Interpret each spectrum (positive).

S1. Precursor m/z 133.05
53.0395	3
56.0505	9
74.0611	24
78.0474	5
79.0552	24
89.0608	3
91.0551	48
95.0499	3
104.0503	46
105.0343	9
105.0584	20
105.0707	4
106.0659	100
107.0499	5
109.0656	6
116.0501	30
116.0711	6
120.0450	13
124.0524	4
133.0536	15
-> By mass alone: 79.0552 C6H7+, 56.0505 C3H6N+. tR 165 s.

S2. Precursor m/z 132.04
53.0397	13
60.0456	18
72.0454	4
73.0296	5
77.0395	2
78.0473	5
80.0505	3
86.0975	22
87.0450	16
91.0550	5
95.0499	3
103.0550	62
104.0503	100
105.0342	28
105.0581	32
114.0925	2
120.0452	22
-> By mass alone: 60.0456 C2H6NO+. tR 167 s.

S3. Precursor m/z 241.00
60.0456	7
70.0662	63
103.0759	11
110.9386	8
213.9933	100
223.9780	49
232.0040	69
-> No confident match or formula. tR 167 s.

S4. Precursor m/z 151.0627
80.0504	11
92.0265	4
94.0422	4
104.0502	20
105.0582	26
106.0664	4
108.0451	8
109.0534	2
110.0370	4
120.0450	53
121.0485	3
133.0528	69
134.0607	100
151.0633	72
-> By mass alone: 108.0451 C6H6NO+, 104.0502 C7H6N+, 80.0504 C5H6N+. tR 169 s.

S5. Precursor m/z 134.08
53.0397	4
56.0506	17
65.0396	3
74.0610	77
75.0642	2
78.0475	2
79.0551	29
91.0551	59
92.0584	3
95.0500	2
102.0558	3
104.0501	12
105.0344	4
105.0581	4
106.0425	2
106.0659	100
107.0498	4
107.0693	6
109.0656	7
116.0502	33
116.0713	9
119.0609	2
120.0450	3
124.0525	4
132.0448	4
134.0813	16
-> By mass alone: 116.0713 C5H10NO2+. tR 169 s.

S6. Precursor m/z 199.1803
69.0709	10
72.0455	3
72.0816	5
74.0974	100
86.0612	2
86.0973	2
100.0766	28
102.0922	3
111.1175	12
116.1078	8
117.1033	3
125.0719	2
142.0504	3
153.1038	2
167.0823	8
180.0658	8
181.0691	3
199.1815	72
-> By mass alone: 116.1078 C6H14NO+, 111.1175 C8H15+, 100.0766 C5H10NO+, 74.0974 C4H12N+, 72.0816 C4H10N+, 69.0709 C5H9+. tR 173 s.

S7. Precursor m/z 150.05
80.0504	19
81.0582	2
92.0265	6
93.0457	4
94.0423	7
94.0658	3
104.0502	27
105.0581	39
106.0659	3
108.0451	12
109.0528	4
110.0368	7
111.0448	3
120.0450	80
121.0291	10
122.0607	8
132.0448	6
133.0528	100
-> Unassigned. tR 173 s.

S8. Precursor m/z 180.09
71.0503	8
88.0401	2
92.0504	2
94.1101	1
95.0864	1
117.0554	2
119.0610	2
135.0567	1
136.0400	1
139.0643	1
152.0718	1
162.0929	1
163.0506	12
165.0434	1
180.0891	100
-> By mass alone: 152.0718 C8H10NO2+, 119.0610 C7H7N2+, 71.0503 C4H7O+. tR 174 s.

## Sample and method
Instrument: Q Exactive
Preparation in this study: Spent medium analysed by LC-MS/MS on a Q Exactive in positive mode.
Sample metadata: run type: medium control; material: spent medium; treatment: no bacteria (control); method: Q Exactive, positive mode, LC-MS/MS
Study: Avena isolates exudates uptake
